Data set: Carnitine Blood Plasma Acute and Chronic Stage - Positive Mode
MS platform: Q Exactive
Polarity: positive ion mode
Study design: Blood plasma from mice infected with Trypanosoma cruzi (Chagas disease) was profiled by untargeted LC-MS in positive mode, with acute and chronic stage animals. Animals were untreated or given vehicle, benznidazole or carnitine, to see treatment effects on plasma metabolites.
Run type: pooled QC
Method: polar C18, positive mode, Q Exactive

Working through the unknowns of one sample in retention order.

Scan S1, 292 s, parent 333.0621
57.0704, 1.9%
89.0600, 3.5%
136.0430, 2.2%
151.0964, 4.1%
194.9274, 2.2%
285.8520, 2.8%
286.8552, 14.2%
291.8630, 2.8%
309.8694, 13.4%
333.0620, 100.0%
Likely inorganic or metal-containing ion.

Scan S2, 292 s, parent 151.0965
67.0547, 4.5% C5H7+ loss of CH8O4
68.9356, 3.0%
68.9433, 5.9%
81.0704, 4.9%
89.0601, 100.0% C4H9O2+ (*CCOCCO)
93.0703, 3.2%
95.0495, 7.3%
95.0860, 7.8%
100.0247, 8.0%
105.0034, 3.8%
105.0704, 5.6%
107.0858, 3.0%
109.0650, 2.8%
109.1013, 2.7%
123.0439, 3.4%
123.0804, 6.7%
128.0191, 13.0%
133.1012, 3.3%
Likely Triethylene glycol, OCCOCCOCCO (C6H14O4, [M+H]+). Class: Organooxygen compounds.
Chance of each structure for C6H14O4 [M+H]+: Triethylene glycol, OCCOCCOCCO (0.79) | other (0.21)

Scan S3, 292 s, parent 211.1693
55.0549, 15.4% C4H7+
57.0705, 36.9% C4H9+
67.0548, 23.9% C5H7+
69.0705, 26.7% C5H9+
71.0497, 17.6% C4H7O+
79.0547, 19.2% C6H7+
81.0705, 43.0% C6H9+
83.0496, 24.9% C5H7O+
93.0704, 16.0% C7H9+
95.0860, 45.7% C7H11+
105.0336, 60.3%
105.0700, 15.4% C8H9+
107.0858, 18.1% C8H11+
109.1012, 36.3% C8H13+
128.9508, 23.8%
149.0596, 72.9%
193.1222, 17.6%
193.1587, 100.0% C13H21O+ loss of H2O
Ion C13H23O2+, likely [M+H]+ of C13H22O2; structure open.
Chance of each structure for C13H22O2 [M+H]+: Neryl propionate, CCC(=O)OCC=C(C)CCC=C(C)C (0.41) | [(2E,5Z)-undeca-2,5-dienyl] acetate, CCCCCC=CCC=CCOC(C)=O (0.07) | CCCCCC=CC=CCOC(=O)CC (in silico) (0.04) | other (0.48)

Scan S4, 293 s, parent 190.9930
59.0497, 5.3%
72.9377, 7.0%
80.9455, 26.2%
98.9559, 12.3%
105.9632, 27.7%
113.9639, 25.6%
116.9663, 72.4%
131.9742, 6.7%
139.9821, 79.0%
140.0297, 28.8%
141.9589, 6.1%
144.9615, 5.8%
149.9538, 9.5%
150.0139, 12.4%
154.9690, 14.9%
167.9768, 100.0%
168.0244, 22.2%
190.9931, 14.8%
Likely inorganic or metal-containing ion.

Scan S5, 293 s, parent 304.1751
69.0340, 7.8% C4H5O+ (*C(=O)C(=C)C)
113.0599, 100.0% C6H9O2+ (*CCOC(=O)C(=C)C)
160.1005, 1.2%
180.8880, 6.7%
197.8913, 1.8%
208.8833, 10.1%
226.8932, 13.5%
231.8989, 1.5%
280.8662, 8.3%
Likely C=C(C)C(=O)OCCOCCOCCOC(=O)C(=C)C (C14H22O6, [M+NH4]+).
Chance of each structure for C14H22O6 [M+NH4]+: C=C(C)C(=O)OCCOCCOCCOC(=O)C(=C)C (0.74) | other (0.26)

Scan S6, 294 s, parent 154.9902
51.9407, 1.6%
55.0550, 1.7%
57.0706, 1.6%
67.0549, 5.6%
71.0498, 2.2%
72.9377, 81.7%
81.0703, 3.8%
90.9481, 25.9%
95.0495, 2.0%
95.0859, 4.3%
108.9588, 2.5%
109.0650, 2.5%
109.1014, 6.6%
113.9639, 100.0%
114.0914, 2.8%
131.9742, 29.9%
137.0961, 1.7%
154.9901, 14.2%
Likely inorganic or metal-containing ion.

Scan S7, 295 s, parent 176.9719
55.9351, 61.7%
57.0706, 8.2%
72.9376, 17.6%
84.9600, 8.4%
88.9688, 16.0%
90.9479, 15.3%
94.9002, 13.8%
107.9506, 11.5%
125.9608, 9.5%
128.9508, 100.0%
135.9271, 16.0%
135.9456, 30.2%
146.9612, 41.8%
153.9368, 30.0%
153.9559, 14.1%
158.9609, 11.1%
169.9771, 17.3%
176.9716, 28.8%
Likely inorganic or metal-containing ion.

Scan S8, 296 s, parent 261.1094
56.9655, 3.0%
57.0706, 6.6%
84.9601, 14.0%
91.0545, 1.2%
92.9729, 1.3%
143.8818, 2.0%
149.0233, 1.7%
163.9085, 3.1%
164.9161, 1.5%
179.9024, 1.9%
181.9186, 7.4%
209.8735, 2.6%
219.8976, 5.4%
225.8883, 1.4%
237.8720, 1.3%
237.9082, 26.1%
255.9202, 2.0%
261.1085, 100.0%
Likely inorganic or metal-containing ion.

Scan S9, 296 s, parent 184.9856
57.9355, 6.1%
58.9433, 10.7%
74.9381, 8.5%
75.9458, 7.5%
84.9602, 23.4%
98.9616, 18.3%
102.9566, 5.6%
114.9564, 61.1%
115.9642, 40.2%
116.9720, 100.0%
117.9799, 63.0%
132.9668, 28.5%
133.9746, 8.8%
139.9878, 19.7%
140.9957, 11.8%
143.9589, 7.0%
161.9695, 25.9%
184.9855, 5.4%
Likely inorganic or metal-containing ion.

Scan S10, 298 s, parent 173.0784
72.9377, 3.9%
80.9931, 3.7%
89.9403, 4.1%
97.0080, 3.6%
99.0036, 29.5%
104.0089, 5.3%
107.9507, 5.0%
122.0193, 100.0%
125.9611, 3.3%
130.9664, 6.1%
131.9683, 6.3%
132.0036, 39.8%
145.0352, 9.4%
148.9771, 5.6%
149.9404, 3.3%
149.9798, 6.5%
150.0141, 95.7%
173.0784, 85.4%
Composition C6H14NaO4+; not identified further. Another ion of the same compound would help confirm this. Much of the strong signal is not assigned to this ion.

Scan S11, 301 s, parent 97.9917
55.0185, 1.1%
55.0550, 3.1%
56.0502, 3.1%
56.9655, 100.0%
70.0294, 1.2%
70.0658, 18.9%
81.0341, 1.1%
Likely inorganic or metal-containing ion.

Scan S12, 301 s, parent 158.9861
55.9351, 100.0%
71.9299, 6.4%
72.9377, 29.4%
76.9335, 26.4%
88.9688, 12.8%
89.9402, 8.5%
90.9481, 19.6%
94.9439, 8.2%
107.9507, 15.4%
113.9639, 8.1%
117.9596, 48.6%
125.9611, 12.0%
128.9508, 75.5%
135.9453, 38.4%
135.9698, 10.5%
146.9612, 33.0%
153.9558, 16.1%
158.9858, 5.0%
Likely inorganic or metal-containing ion.

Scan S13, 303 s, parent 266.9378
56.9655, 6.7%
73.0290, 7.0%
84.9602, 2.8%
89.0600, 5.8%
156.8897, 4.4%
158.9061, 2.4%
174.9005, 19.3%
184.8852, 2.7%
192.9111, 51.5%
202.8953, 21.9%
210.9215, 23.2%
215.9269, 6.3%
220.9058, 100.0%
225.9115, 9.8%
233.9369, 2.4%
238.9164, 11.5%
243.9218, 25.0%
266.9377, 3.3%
Likely inorganic or metal-containing ion.

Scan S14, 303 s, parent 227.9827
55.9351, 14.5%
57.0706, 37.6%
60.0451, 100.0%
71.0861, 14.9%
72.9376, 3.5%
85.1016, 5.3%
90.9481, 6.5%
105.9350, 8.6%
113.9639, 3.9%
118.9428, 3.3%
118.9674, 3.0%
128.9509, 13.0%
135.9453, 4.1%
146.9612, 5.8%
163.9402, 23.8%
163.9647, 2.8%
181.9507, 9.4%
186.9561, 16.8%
Likely inorganic or metal-containing ion. This scan alone may not settle the call.

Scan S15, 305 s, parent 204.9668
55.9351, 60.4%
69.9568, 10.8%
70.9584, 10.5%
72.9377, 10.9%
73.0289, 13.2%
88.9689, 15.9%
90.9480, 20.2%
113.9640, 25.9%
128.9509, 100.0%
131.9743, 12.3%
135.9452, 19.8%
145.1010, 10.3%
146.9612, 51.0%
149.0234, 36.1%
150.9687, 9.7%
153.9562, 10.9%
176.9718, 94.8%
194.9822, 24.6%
Likely inorganic or metal-containing ion.
